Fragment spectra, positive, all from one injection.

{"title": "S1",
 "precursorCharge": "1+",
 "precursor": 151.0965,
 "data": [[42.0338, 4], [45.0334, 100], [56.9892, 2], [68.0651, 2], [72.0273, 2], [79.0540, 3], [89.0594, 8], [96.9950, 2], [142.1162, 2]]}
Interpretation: Tentatively Triethylene glycol, OCCOCCOCCO (C6H14O4, [M+H]+). Likely class: Organooxygen compounds. (p = 0.56). RT 12.3 min. Energy setting: 35.
Chance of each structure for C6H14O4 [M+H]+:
  Triethylene glycol, OCCOCCOCCO: 0.56
  something else: 0.44
Annotated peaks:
  45.0334 C2H5O+
  89.0594 C4H9O2+ loss of C2H6O2

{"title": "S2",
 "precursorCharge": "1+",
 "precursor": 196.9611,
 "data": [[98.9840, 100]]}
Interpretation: Likely inorganic or metal-containing ion. (p = 0.80). RT 12.4 min. Energy setting: 35.

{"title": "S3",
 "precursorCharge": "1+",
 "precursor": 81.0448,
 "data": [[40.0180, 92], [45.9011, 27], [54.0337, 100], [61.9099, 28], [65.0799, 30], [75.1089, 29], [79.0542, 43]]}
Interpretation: Ion formula C4H5N2+; adduct and structure open. This scan alone may not settle the call. (p = 0.97). RT 12.3 min. Energy setting: 35.
Annotated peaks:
  40.0180 C2H2N+ loss of C2H3N
  54.0337 C3H4N+ loss of HCN

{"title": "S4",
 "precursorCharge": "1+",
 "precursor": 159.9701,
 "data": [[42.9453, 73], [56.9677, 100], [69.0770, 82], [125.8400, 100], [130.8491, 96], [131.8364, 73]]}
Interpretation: Likely inorganic or metal-containing ion. (p = 0.65). RT 12.2 min. Energy setting: 35.

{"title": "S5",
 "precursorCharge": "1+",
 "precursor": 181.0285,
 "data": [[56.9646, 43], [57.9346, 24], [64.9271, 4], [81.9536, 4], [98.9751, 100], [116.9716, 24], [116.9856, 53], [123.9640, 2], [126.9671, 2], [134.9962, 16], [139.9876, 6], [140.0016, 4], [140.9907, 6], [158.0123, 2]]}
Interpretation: Likely inorganic or metal-containing ion. (p = 0.80). RT 12.3 min. Energy setting: 35.

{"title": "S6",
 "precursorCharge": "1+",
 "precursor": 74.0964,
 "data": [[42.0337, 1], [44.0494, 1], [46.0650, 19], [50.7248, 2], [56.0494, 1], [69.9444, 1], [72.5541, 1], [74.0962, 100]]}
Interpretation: Ion formula C4H12N+; adduct and structure open. Likely class: Organonitrogen compounds. Possibly formed in the source. (p = 1.00). RT 12.3 min. Energy setting: 35.
Annotated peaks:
  44.0494 C2H6N+ loss of C2H6
  46.0650 C2H8N+ loss of C2H4
  74.0962 C4H12N+ precursor

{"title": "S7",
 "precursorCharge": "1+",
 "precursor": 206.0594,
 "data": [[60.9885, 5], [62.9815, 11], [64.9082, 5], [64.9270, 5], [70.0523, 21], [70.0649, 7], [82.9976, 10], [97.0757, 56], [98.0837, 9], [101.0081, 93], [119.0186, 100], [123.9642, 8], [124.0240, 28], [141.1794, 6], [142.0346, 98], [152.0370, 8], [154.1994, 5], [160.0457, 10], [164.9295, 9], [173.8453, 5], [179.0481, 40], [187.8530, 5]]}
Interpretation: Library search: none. No confident formula. Mass differences fit HCN to 179.0481. Small ions: 97.0757 C5H9N2+, 70.0649 C4H8N+. RT 12.4 min. Energy setting: 35.

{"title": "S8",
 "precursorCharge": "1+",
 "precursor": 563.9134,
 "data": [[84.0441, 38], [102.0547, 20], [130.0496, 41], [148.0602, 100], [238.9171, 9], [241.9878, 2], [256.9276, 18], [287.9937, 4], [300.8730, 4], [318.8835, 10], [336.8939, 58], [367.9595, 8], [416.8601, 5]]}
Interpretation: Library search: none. No confident formula. Small ions: 148.0602 C5H10NO4+, 130.0496 C5H8NO3+, 102.0547 C4H8NO2+, 84.0441 C4H6NO+. Commonly read as 84.0441 (glutamate or glutamine fragment), though other structures fit. RT 12.4 min. Energy setting: 35.

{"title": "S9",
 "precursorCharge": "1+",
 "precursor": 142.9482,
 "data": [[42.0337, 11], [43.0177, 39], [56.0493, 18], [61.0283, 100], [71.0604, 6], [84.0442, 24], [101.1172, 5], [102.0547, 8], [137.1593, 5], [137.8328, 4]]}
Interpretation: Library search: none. No confident formula. RT 12.4 min. Energy setting: 35.

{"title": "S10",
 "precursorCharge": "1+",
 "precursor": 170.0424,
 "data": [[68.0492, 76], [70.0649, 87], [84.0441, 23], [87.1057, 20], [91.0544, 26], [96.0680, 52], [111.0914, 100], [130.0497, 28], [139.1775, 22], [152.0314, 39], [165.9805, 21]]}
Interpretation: Ion formula C5H9NNaO4+; adduct and structure open. Likely class: Carboxylic acids and derivatives. (p = 0.93). RT 12.4 min. Energy setting: 35.
Annotated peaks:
  68.0492 C4H6N+
  84.0441 C4H6NO+ loss of CH3NaO3
  130.0497 C5H8NO3+ loss of HNaO
  152.0314 C5H7NNaO3+ loss of H2O

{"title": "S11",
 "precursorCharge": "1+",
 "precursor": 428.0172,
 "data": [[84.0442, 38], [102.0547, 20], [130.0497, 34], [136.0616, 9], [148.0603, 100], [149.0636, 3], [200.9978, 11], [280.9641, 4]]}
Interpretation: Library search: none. No confident formula. Small ions: 148.0603 C5H10NO4+, 136.0616 C5H6N5+, 130.0497 C5H8NO3+, 102.0547 C4H8NO2+, 84.0442 C4H6NO+. Commonly read as 84.0442 (glutamate or glutamine fragment), though other structures fit. RT 12.4 min. Energy setting: 35.

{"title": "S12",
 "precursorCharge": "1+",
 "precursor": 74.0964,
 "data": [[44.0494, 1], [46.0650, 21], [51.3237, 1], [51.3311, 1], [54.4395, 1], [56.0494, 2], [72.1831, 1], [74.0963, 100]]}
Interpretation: Ion formula C4H12N+; adduct and structure open. Likely class: Organonitrogen compounds. Possibly formed in the source. (p = 1.00). RT 12.4 min. Energy setting: 35.
Annotated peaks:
  44.0494 C2H6N+ loss of C2H6
  46.0650 C2H8N+ loss of C2H4
  74.0963 C4H12N+ precursor

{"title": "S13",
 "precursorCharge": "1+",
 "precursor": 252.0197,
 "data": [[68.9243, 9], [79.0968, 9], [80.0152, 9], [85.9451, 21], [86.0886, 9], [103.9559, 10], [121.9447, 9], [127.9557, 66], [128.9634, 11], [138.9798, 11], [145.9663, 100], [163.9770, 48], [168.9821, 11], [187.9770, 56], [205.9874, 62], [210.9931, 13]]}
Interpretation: Likely inorganic or metal-containing ion. (p = 0.80). RT 12.2 min. Energy setting: 35.

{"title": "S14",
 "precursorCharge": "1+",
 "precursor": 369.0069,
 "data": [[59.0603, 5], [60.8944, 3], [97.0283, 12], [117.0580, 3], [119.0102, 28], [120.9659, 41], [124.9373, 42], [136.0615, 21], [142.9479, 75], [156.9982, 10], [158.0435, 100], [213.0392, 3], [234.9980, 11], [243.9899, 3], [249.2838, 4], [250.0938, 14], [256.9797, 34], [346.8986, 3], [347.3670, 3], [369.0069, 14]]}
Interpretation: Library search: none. No confident formula. Small ions: 136.0615 C5H6N5+, 97.0283 C5H5O2+. Commonly read as 136.0615 (protonated adenine), though other structures fit. RT 12.3 min. Energy setting: 35.

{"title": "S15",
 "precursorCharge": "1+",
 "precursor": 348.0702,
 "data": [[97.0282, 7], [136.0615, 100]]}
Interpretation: [M+H]+ of C10H14N5O7P, probably adenosine 5'-monophosphate, Nc1ncnc2c1ncn2C1OC(COP(=O)(O)O)C(O)C1O. Likely class: Purine nucleotides. (p = 0.79). RT 12.3 min. Energy setting: 35.
Chance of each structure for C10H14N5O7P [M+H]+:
  adenosine 5'-monophosphate, Nc1ncnc2c1ncn2C1OC(COP(=O)(O)O)C(O)C1O: 0.79
  2'-Adenylic acid, Nc1ncnc2c1ncn2C1OC(CO)C(O)C1OP(=O)(O)O: 0.05
  3'-AMP, Nc1ncnc2c1ncn2C1OC(CO)C(OP(=O)(O)O)C1O: 0.04
  7-(5-O-phosphono-ribofuranosyl)-7H-purin-2-amine, N=c1nc2ncn(C3OC(COP(=O)(O)O)C(O)C3O)c2c[nH]1: 0.03
  something else: 0.09
Annotated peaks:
  97.0282 C5H5O2+
  136.0615 C5H6N5+ protonated adenine

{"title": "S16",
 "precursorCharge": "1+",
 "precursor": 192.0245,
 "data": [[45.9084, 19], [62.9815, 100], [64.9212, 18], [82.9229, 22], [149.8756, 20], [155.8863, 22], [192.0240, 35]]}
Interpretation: Likely inorganic or metal-containing ion. (p = 0.65). RT 12.4 min. Energy setting: 35.

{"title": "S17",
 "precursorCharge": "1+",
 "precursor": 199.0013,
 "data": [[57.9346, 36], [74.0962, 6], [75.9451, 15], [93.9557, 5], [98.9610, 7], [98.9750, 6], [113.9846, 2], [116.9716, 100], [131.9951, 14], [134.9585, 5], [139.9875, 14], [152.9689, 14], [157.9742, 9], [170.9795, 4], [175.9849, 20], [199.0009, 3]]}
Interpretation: Likely inorganic or metal-containing ion. (p = 0.80). RT 12.3 min. Energy setting: 35.

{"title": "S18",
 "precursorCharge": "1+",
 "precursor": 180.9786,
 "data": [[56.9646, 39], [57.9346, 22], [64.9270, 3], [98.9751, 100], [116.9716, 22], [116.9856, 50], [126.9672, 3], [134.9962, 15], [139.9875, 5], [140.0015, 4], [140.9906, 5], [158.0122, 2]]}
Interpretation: Likely inorganic or metal-containing ion. (p = 0.80) The spectrum may be mixed. RT 12.3 min. Energy setting: 35.

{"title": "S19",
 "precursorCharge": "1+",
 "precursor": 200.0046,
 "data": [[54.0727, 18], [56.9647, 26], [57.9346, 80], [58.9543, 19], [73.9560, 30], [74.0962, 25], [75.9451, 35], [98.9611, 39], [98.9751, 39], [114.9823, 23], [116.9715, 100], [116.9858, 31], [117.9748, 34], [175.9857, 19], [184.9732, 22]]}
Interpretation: Likely inorganic or metal-containing ion. (p = 0.80) The spectrum may be mixed. RT 12.3 min. Energy setting: 35.

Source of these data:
Sample origin: Homo sapiens
Instrument: Thermo Orbitrap Fusion Lumos Tribrid
Sample: material: CAR-T cells; treatment: untreated control; health: leukemia, short-term responder to CD19 CAR T therapy; method: HILIC positive mode; outcome: Short term responders
Data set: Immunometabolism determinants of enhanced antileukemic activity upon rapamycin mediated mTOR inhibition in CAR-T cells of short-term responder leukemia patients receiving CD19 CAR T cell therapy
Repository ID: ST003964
